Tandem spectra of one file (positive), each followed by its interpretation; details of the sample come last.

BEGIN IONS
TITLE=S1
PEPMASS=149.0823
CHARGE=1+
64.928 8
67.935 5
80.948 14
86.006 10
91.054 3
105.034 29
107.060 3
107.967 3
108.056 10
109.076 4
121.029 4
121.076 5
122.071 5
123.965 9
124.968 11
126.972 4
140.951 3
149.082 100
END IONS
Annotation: Tentative composition C7H9N4+. The call may need more than this one scan. Retention 7.7 min.

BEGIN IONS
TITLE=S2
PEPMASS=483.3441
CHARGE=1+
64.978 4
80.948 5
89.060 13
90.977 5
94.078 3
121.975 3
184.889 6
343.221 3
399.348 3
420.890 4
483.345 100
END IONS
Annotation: Tentative composition C24H52O7P+. Retention 8.2 min.

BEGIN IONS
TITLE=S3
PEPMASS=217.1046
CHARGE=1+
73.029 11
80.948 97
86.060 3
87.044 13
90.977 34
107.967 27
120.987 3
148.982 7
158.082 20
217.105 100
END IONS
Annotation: Fragments with one fitting formula: 158.082 C7H12NO3+. Retention 9.5 min.

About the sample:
Source: Mus musculus
MS platform: Q Exactive
Preparation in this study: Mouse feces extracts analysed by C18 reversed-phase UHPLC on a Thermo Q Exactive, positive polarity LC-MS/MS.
Sample metadata: medium: high-fat diet; material: feces
Study: SEED - Fpr1
MassIVE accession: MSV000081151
